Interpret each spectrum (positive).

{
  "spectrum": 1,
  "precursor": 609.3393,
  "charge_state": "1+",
  "peaks": {"609.338": [43, "C34H50NaO8+ precursor"], "553.277": [100, "C30H42NaO8+"], "497.214": 10, "441.151": 1, "333.167": 19, "317.171": 2, "315.156": 2, "314.277": 1, "294.178": 1, "293.176": 1, "238.115": 2, "237.112": 3, "222.121": 2, "221.116": 2, "209.117": 2, "193.122": 1, "137.096": 2, "133.101": 1, "123.081": 1, "121.101": 1, "109.102": 2, "95.086": 1, "93.070": 1, "85.029": 1, "81.071": 1}
}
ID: Best ion formula, uncertain: C34H50NaO8+. RT 10.8 min.

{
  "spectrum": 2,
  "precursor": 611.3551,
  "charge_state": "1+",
  "peaks": {"611.355": [100, "C34H52NaO8+ precursor"], "555.294": [49, "C30H44NaO8+"], "511.303": [8, "C29H44NaO6+"], "335.182": 9, "333.167": [43, "C17H26NaO5+"], "317.172": [6, "C17H26NaO4+"], "289.178": 2, "277.105": [7, "C13H18NaO5+"], "265.181": [2, "C16H25O3+"], "261.110": [3, "C13H18NaO4+"], "243.100": [2, "C13H16NaO3+"], "237.113": [2, "C13H17O4+"], "215.105": 2, "209.118": [2, "C12H17O3+"], "153.091": 2, "133.102": 2, "123.081": 2, "121.101": 2, "119.086": 2, "109.102": [4, "C8H13+"], "109.065": 2, "107.086": 2, "105.070": 1, "95.086": [3, "C7H11+"], "95.050": 2, "93.071": 2, "85.077": 1, "81.071": [2, "C6H9+"]}
}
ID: Best ion formula, uncertain: C34H52NaO8+. RT 10.8 min.

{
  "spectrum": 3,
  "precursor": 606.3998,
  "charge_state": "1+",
  "peaks": {"295.190": 10, "293.174": 2, "279.159": [12, "C16H23O4+"], "277.180": [8, "C17H25O3+"], "267.195": [23, "C16H27O3+"], "265.180": [4, "C16H25O3+"], "261.148": [5, "C16H21O3+"], "249.185": [8, "C16H25O2+"], "239.128": 3, "237.112": 5, "235.169": 3, "231.174": 2, "221.117": [100, "C13H17O3+"], "211.133": 4, "209.117": 2, "193.122": [9, "C12H17O2+"], "179.107": 2, "177.091": 2, "175.112": 3, "165.127": 4, "165.055": [15, "C9H9O3+"], "161.096": 2, "151.112": 3, "147.117": 2, "137.060": 3, "133.101": 3, "109.102": 2, "107.086": 2}
}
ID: Best ion formula, uncertain: C34H56NO8+. This ion alone may not settle the call. RT 10.8 min.

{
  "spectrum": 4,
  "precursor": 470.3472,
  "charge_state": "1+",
  "peaks": {"435.350": 23, "417.337": 67, "399.326": 28, "389.342": 24, "384.261": 53, "328.198": 25, "295.190": [29, "C17H27O4+"], "277.180": 61, "267.195": [91, "C16H27O3+"], "249.185": [100, "C16H25O2+"], "221.117": [41, "C13H17O3+"], "193.122": [41, "C12H17O2+"], "165.127": [86, "C11H17O+"], "149.096": [22, "C10H13O+"], "147.117": [32, "C11H15+"], "135.117": [27, "C10H15+"], "133.101": 36, "133.086": 28, "123.117": [36, "C9H15+"], "123.081": 22, "121.101": 39, "119.086": [25, "C9H11+"], "109.102": [43, "C8H13+"], "107.086": [34, "C8H11+"], "95.086": [53, "C7H11+"], "89.060": 77, "83.086": [23, "C6H11+"], "81.070": [47, "C6H9+"]}
}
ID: Likely formula C26H44O6 ([M+NH4]+, ion C26H48NO6+). RT 10.9 min.

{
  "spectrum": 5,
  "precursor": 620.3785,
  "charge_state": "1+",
  "peaks": {"603.357": 2, "585.343": [5, "C34H49O8+"], "501.287": 2, "311.185": [15, "C17H27O5+"], "293.175": [41, "C17H25O4+"], "277.180": 2, "275.164": 2, "265.180": [30, "C16H25O3+"], "255.122": 8, "237.112": [100, "C13H17O4+"], "235.096": 3, "221.117": [5, "C13H17O3+"], "219.102": [6, "C13H15O3+"], "209.117": [50, "C12H17O3+"], "207.101": 3, "191.107": [14, "C12H15O2+"], "181.049": [9, "C9H9O4+"], "165.091": 2, "163.112": 4, "153.055": 3, "149.096": 3, "137.096": 2, "133.101": 2, "109.101": 2, "107.086": 2, "97.065": 2, "85.029": 2, "81.071": 2}
}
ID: Best ion formula, uncertain: C34H54NO9+. RT 10.9 min.

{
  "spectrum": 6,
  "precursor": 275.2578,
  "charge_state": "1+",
  "peaks": {"257.227": 3, "257.190": 4, "257.153": 7, "219.102": 3, "201.164": 2, "194.109": 6, "187.148": 2, "179.086": 5, "173.132": 3, "165.070": 4, "163.149": 2, "163.112": 3, "149.133": 3, "147.117": 3, "145.101": 3, "135.117": [5, "C10H15+"], "133.102": 3, "123.117": 3, "121.101": 8, "119.086": 4, "109.102": [5, "C8H13+"], "107.071": [62, "C4H11O3+"], "97.102": 3, "95.086": [7, "C7H11+"], "93.070": 4, "89.060": 100, "85.102": [31, "C6H13+"], "81.070": [6, "C6H9+"]}
}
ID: Likely 2-(2-dodecoxyethoxy)ethanol, CCCCCCCCCCCCOCCOCCO or a close isomer (C16H34O3, [M+H]+). Likely class: Organooxygen compounds. RT 10.9 min.
Candidates for C16H34O3 [M+H]+, with the chance of each: 2-(2-dodecoxyethoxy)ethanol, CCCCCCCCCCCCOCCOCCO: 72%; other: 28%

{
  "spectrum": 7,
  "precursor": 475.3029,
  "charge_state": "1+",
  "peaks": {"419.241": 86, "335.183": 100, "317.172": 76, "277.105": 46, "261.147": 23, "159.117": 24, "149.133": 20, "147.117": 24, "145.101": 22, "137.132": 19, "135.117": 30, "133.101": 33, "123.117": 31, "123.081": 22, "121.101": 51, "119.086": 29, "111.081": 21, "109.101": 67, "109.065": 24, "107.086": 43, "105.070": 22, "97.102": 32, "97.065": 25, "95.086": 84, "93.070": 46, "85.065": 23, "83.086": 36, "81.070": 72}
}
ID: Mass differences fit C4H8 to 419.241. Candidate ion formulas, none certain: C26H44NaO6+ (score 0.54, explains 96%). If right, neutral C26H44O6, [M+Na]+. If C26H44NaO6+: fragment formulas: 419.241 C22H36NaO6+, 335.183 C17H28NaO5+, 317.172 C17H26NaO4+, 277.105 C13H18NaO5+, 261.147 C14H22NaO3+, 159.117 C12H15+, 149.133 C11H17+, 147.117 C11H15+, 145.101 C11H13+, 137.132 C10H17+, 135.117 C10H15+, 123.117 C9H15+, 119.086 C9H11+, 111.081 C7H11O+, 109.101 C8H13+, 109.065 C7H9O+, 107.086 C8H11+, 105.070 C8H9+, 97.102 C7H13+, 97.065 C6H9O+, 95.086 C7H11+, 93.070 C7H9+, 85.065 C5H9O+, 83.086 C6H11+, 81.070 C6H9+. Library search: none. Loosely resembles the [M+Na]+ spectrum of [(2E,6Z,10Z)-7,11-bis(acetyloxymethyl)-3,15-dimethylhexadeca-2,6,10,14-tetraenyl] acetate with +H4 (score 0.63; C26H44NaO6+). RT 10.9 min.

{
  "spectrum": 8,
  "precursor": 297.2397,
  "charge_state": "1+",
  "peaks": {"297.242": [100, "C16H34NaO3+ precursor"], "279.234": 22, "191.179": [11, "C14H23+"], "177.164": [14, "C13H21+"], "163.148": [17, "C12H19+"], "151.148": [16, "C11H19+"], "149.132": [20, "C11H17+"], "149.096": 22, "139.112": [13, "C9H15O+"], "137.133": [21, "C10H17+"], "135.117": [24, "C10H15+"], "133.101": 10, "125.096": [10, "C8H13O+"], "123.117": [34, "C9H15+"], "121.101": 33, "119.086": 10, "111.117": [11, "C8H15+"], "111.081": [12, "C7H11O+"], "109.102": [50, "C8H13+"], "107.086": [26, "C8H11+"], "99.081": [10, "C6H11O+"], "97.102": [28, "C7H13+"], "95.086": [62, "C7H11+"], "93.070": [20, "C7H9+"], "85.102": [12, "C6H13+"], "85.065": [13, "C5H9O+"], "83.086": [33, "C6H11+"], "81.070": [41, "C6H9+"]}
}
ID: [M+Na]+ of C16H34O3; a weak lead is 2-(2-dodecoxyethoxy)ethanol, CCCCCCCCCCCCOCCOCCO or something close to it. This ion alone may not settle the call. RT 10.9 min.

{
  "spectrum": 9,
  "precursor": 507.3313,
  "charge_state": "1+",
  "peaks": {"311.185": [12, "C17H27O5+"], "293.174": [27, "C17H25O4+"], "265.180": 4, "255.122": [7, "C13H19O5+"], "237.112": [100, "C13H17O4+"], "219.102": [5, "C13H15O3+"], "209.117": [50, "C12H17O3+"], "197.153": [16, "C12H21O2+"], "195.138": 1, "195.101": 2, "191.107": [8, "C12H15O2+"], "181.122": 2, "181.049": [13, "C9H9O4+"], "163.111": 2, "163.039": 2, "153.055": [5, "C8H9O3+"], "149.096": 1, "141.091": [15, "C8H13O2+"], "139.075": 1, "125.060": 1, "123.081": 6, "121.101": 1, "111.044": 2, "109.102": 1, "107.086": 1, "95.086": [5, "C7H11+"], "81.070": 1}
}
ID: Likely formula C29H46O7 ([M+H]+, ion C29H47O7+). RT 10.9 min.

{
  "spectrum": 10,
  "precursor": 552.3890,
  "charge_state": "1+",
  "peaks": {"311.185": [25, "C17H27O5+"], "295.190": 3, "293.175": [14, "C17H25O4+"], "265.180": 3, "255.122": [8, "C13H19O5+"], "238.115": 3, "237.112": [49, "C13H17O4+"], "221.117": [6, "C13H17O3+"], "209.152": 5, "209.117": [25, "C12H17O3+"], "197.153": [6, "C12H21O2+"], "191.106": 3, "184.073": 6, "181.050": 3, "169.086": [100, "C9H13O3+"], "153.091": [5, "C9H13O2+"], "153.055": 2, "141.091": [4, "C8H13O2+"], "123.117": 2, "123.081": 5, "121.101": 4, "109.102": 4, "107.086": 2, "95.086": [8, "C7H11+"], "93.071": 3, "85.029": [6, "C4H5O2+"], "83.086": 2, "81.071": 4}
}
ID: Best ion formula, uncertain: C31H54NO7+. RT 10.9 min.

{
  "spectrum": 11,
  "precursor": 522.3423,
  "peaks": {"504.369": 22, "277.181": [8, "C17H25O3+"], "253.106": 7, "235.096": [47, "C13H15O4+"], "221.117": [59, "C13H17O3+"], "211.132": [11, "C12H19O3+"], "209.153": [19, "C13H21O2+"], "207.102": [46, "C12H15O3+"], "197.154": [100, "C12H21O2+"], "183.065": [16, "C9H11O4+"], "181.122": [9, "C11H17O2+"], "179.106": [8, "C11H15O2+"], "165.055": [18, "C9H9O3+"], "153.091": [19, "C9H13O2+"], "145.102": [8, "C11H13+"], "141.091": [48, "C8H13O2+"], "135.117": [8, "C10H15+"], "133.101": 8, "127.076": [22, "C7H11O2+"], "123.081": 19, "123.044": [9, "C7H7O2+"], "121.101": 9, "119.086": [7, "C9H11+"], "109.102": [15, "C8H13+"], "107.086": [13, "C8H11+"], "105.070": [8, "C8H9+"], "95.086": [22, "C7H11+"], "81.070": [13, "C6H9+"]}
}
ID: Best ion formula, uncertain: C29H48NO7+. RT 11.0 min.

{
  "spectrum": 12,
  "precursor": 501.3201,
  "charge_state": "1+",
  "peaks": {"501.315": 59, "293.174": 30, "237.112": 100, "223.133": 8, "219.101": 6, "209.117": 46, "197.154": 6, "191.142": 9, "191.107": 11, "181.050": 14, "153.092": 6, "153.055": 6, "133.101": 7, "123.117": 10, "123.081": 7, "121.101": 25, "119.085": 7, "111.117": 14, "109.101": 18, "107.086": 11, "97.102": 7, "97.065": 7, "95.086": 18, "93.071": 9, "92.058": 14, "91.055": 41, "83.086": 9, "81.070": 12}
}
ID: Small ions: 153.092 C9H13O2+, 153.055 C8H9O3+, 123.117 C9H15+, 119.085 C9H11+, 111.117 C8H15+, 109.101 C8H13+, 107.086 C8H11+, 97.102 C7H13+, 97.065 C6H9O+, 95.086 C7H11+, 93.071 C7H9+, 91.055 C7H7+, 83.086 C6H11+, 81.070 C6H9+. Often a marker: 91.055 (benzyl or tropylium); isomers are possible. Formula: undetermined. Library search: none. RT 11.0 min.

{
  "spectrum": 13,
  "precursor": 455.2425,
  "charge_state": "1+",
  "peaks": {"437.262": 4, "419.352": 19, "401.342": 21, "391.357": 13, "373.347": 5, "199.170": [5, "C12H23O2+"], "161.133": [5, "C12H17+"], "149.132": [6, "C11H17+"], "147.117": [7, "C11H15+"], "145.101": [5, "C11H13+"], "137.133": [8, "C10H17+"], "135.117": [11, "C10H15+"], "133.101": 7, "131.086": [4, "C10H11+"], "127.112": [5, "C8H15O+"], "123.117": [14, "C9H15+"], "121.101": 11, "119.086": [6, "C9H11+"], "111.117": [34, "C8H15+"], "109.101": [21, "C8H13+"], "107.086": [8, "C8H11+"], "105.070": [5, "C8H9+"], "97.102": [11, "C7H13+"], "95.086": [28, "C7H11+"], "93.070": [8, "C7H9+"], "91.055": [100, "C7H7+"], "83.086": [11, "C6H11+"], "81.070": [18, "C6H9+"]}
}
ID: Best ion formula, uncertain: C27H35O6+. This ion alone may not settle the call. RT 11.0 min.

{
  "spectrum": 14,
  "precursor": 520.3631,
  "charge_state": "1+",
  "peaks": {"520.369": [9, "C30H50NO6+ precursor"], "447.277": 13, "411.253": 20, "401.268": [59, "C25H37O4+"], "391.211": [69, "C22H31O6+"], "383.258": 12, "373.201": 11, "371.258": [30, "C24H35O3+"], "355.190": 18, "345.206": [92, "C21H29O4+"], "341.248": [13, "C23H33O2+"], "335.148": 18, "329.174": 28, "327.195": 100, "315.195": [80, "C20H27O3+"], "299.128": 45, "291.123": [9, "C16H19O5+"], "289.143": [17, "C17H21O4+"], "285.185": [99, "C19H25O2+"], "273.112": [51, "C16H17O4+"], "271.133": [74, "C17H19O3+"], "259.133": [23, "C16H19O3+"], "253.122": [23, "C17H17O2+"], "229.122": [18, "C15H17O2+"], "217.050": [18, "C12H9O4+"], "215.071": [7, "C13H11O3+"], "209.153": [25, "C13H21O2+"], "153.091": [21, "C9H13O2+"]}
}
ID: Likely formula C30H46O6 ([M+NH4]+, ion C30H50NO6+). RT 11.0 min.

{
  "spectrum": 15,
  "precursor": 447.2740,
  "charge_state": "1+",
  "peaks": {"401.266": 12, "371.258": [33, "C24H35O3+"], "355.190": 14, "345.206": 65, "329.175": [22, "C20H25O4+"], "327.195": [88, "C21H27O3+"], "315.195": [90, "C20H27O3+"], "299.127": 39, "289.144": [20, "C17H21O4+"], "287.163": 19, "285.185": [100, "C19H25O2+"], "273.112": [64, "C16H17O4+"], "271.132": [80, "C17H19O3+"], "259.133": [25, "C16H19O3+"], "253.122": 34, "229.122": [23, "C15H17O2+"], "217.050": [26, "C12H9O4+"], "215.070": [12, "C13H11O3+"], "147.117": [14, "C11H15+"], "133.101": 12, "123.117": [14, "C9H15+"], "121.101": 18, "109.102": [26, "C8H13+"], "107.086": [15, "C8H11+"], "95.086": [30, "C7H11+"], "93.070": [12, "C7H9+"], "83.086": [13, "C6H11+"], "81.070": [23, "C6H9+"]}
}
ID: Likely formula C26H38O6 ([M+H]+, ion C26H39O6+). RT 11.0 min.

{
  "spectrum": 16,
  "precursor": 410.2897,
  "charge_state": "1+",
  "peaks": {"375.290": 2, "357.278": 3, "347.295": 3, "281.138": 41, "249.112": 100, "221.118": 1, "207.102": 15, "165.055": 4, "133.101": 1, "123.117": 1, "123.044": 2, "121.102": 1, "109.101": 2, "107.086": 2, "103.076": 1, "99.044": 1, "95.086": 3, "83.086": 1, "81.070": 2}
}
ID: Candidate ion formulas, none certain: C23H40NO5+ (score 0.71, explains 69%). If C23H40NO5+: fragment formulas: 281.138 C15H21O5+, 207.102 C12H15O3+, 165.055 C9H9O3+. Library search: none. RT 11.0 min.

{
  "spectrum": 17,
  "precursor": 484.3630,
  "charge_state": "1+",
  "peaks": {"295.190": [46, "C17H27O4+"], "277.180": 93, "267.195": [83, "C16H27O3+"], "249.185": [100, "C16H25O2+"], "239.127": [24, "C13H19O4+"], "235.169": [33, "C15H23O2+"], "231.174": [21, "C16H23O+"], "221.117": [70, "C13H17O3+"], "211.132": [15, "C12H19O3+"], "203.107": [13, "C13H15O2+"], "193.122": [37, "C12H17O2+"], "179.107": [20, "C11H15O2+"], "175.112": [24, "C12H15O+"], "165.127": [48, "C11H17O+"], "161.096": [20, "C11H13O+"], "151.148": [15, "C11H19+"], "149.096": [21, "C10H13O+"], "147.117": [28, "C11H15+"], "137.060": [21, "C8H9O2+"], "133.101": 20, "123.081": 16, "121.101": 18, "119.086": [15, "C9H11+"], "109.102": [17, "C8H13+"], "109.065": [14, "C7H9O+"], "107.086": [18, "C8H11+"], "95.086": [27, "C7H11+"], "81.070": [17, "C6H9+"]}
}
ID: Likely formula C27H46O6 ([M+NH4]+, ion C27H50NO6+). RT 11.1 min.

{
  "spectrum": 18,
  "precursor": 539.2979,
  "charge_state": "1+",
  "peaks": {"483.235": [38, "C26H36NaO7+"], "237.112": [92, "C13H17O4+"], "233.152": [69, "C13H22NaO2+"], "219.174": [59, "C15H23O+"], "209.118": [62, "C12H17O3+"], "149.096": [29, "C10H13O+"], "145.101": [35, "C11H13+"], "137.133": [29, "C10H17+"], "137.096": [29, "C9H13O+"], "135.117": [39, "C10H15+"], "133.101": 49, "125.096": [30, "C8H13O+"], "123.117": [52, "C9H15+"], "123.081": 28, "121.102": 47, "119.086": [46, "C9H11+"], "111.081": [31, "C7H11O+"], "109.102": [86, "C8H13+"], "109.065": [31, "C7H9O+"], "107.086": [58, "C8H11+"], "97.065": [31, "C6H9O+"], "95.086": [100, "C7H11+"], "93.070": [42, "C7H9+"], "87.092": 72, "85.077": 98, "83.086": [44, "C6H11+"], "83.050": [37, "C5H7O+"], "81.071": [76, "C6H9+"]}
}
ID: Likely formula C30H44O7 ([M+Na]+, ion C30H44NaO7+). This ion alone may not settle the call. RT 11.1 min.

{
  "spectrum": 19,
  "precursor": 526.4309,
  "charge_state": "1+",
  "peaks": {"311.183": 20, "293.175": 38, "237.112": 85, "209.117": [53, "C12H17O3+"], "197.154": [25, "C12H21O2+"], "177.112": 16, "175.112": [15, "C12H15O+"], "149.133": [17, "C11H17+"], "137.133": [20, "C10H17+"], "135.117": [32, "C10H15+"], "133.102": 14, "133.086": 67, "125.097": [14, "C8H13O+"], "123.117": [27, "C9H15+"], "123.081": 20, "121.101": 37, "119.086": [14, "C9H11+"], "111.044": [15, "C6H7O2+"], "109.102": [44, "C8H13+"], "107.086": [28, "C8H11+"], "97.102": [23, "C7H13+"], "95.086": [60, "C7H11+"], "93.071": [23, "C7H9+"], "89.060": 100, "85.102": [22, "C6H13+"], "83.086": [26, "C6H11+"], "81.070": [37, "C6H9+"], "76.040": 26}
}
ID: The ion is C27H60NO8+. This scan alone may not settle the call. RT 11.1 min.

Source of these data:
Source given for the study: environmental samples
Mass spectrometer: Q Exactive
Run details: storage ph: 7; dose: 10 ng; treatment: xenobiotic mix spike; material: seawater extracted on PPL resin; setting: coastal seawater pier; time: 20 h
Title: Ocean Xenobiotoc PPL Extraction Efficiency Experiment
Tags: DOM, Xenobiotics, PPL Solid Phase Extraction, Extraction Efficiency, Non-Targeted Screening
